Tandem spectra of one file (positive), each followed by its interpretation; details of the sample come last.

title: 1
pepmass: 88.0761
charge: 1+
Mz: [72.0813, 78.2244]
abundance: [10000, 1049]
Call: Ion formula C4H10NO+; adduct and structure open. This scan alone may not settle the call. tR 6.4 min. CE 35.

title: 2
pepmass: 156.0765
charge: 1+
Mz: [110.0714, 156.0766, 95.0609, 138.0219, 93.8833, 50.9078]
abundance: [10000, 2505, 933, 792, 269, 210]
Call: Tentatively histidine, NC(Cc1c[nH]cn1)C(=O)O (C6H9N3O2, [M+H]+). Class: Carboxylic acids and derivatives. tR 6.5 min. CE 35.
Assigned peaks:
  156.0766 C6H10N3O2+ precursor
  110.0714 C5H8N3+ (CH2O2 lost)
  95.0609 C5H7N2+ (CH3NO2 lost)
Ranked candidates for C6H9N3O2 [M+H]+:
  53% histidine, NC(Cc1c[nH]cn1)C(=O)O
  47% none of these

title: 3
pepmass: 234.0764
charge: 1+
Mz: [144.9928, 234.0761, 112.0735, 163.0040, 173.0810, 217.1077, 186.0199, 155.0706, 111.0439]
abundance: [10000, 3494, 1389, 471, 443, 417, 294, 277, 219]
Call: Tentatively C[N+](C)(CCO)CCCS(=O)(=O)[O-] (C7H17NO4S, [M+Na]+). Class: Organic sulfonic acids and derivatives. tR 6.5 min. CE 35.
Assigned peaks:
  234.0761 C7H17NNaO4S+ precursor
  163.0040 C3H8NaO4S+ (C4H9N lost)
  144.9928 C3H6NaO3S+ (C4H11NO lost)
  112.0735 C4H11NNaO+ (C3H6O3S lost)
Ranked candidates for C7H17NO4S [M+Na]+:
  59% C[N+](C)(CCO)CCCS(=O)(=O)[O-]
  41% none of these

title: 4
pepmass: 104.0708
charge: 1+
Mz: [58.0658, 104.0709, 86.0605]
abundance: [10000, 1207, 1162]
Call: [M+H]+ of C4H9NO2, probably 3-aminoisobutanoic acid, CC(CN)C(=O)O. tR 6.6 min. CE 35.
Assigned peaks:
  104.0709 C4H10NO2+ precursor
  86.0605 C4H8NO+ (H2O lost)
  58.0658 C3H8N+ (CH2O2 lost)
Ranked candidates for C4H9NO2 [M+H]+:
  70% 3-aminoisobutanoic acid, CC(CN)C(=O)O
  30% none of these

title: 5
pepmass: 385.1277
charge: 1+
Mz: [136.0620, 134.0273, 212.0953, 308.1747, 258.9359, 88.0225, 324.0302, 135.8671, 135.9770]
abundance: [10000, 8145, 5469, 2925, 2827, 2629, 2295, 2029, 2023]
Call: Tentatively S-adenosylhomocysteine, Nc1ncnc2c1ncn2C1OC(CSCCC(N)C(=O)O)C(O)C1O (C14H20N6O5S, [M+H]+). Class: 5'-deoxyribonucleosides. tR 6.6 min. CE 40.
Assigned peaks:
  136.0620 C5H6N5+
  134.0273 C4H8NO2S+
  88.0225 C3H6NS+
Ranked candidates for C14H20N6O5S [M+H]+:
  62% S-adenosylhomocysteine, Nc1ncnc2c1ncn2C1OC(CSCCC(N)C(=O)O)C(O)C1O
  3% CNC(CSCC1OC(n2cnc3c(N)ncnc32)C(O)C1O)C(=O)O (in silico)
  35% none of these

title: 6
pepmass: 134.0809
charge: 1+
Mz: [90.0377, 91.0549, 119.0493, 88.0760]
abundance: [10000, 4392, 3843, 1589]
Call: Ion formula C5H12NO3+; adduct and structure open. This scan alone may not settle the call. Some main peaks are unassigned, so the spectrum may be mixed. tR 6.7 min. CE 35.

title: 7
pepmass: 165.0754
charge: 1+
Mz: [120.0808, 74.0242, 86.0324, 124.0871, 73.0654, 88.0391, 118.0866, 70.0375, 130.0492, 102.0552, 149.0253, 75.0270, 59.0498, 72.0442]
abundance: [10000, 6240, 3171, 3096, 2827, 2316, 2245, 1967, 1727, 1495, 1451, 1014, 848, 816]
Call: By mass alone: 102.0552 C4H8NO2+, 88.0391 C3H6NO2+, 72.0442 C3H6NO+, 59.0498 C3H7O+. tR 6.8 min. CE 35.

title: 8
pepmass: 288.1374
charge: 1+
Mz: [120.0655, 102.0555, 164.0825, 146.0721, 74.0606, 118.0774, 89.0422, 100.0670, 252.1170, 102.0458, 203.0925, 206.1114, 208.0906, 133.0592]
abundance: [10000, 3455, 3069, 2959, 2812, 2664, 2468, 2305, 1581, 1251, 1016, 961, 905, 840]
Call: Mass differences fit 2 H2O to 252.1170. By mass alone: 120.0655 C4H10NO3+, 102.0555 C4H8NO2+, 74.0606 C3H8NO+. Formula candidates: C12H22N3O3S+ (score 0.17, explains 72%). tR 6.9 min. CE 35.

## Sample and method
Species: Mus musculus
Acquired on: Thermo Q Exactive Orbitrap
Treatment: 13C-glucose infusion of dam for 3 hours
Genotype: wild type dam
Health: normal pregnancy (euglycemic)
Material: maternal serum
Time: embryonic day 18
Study: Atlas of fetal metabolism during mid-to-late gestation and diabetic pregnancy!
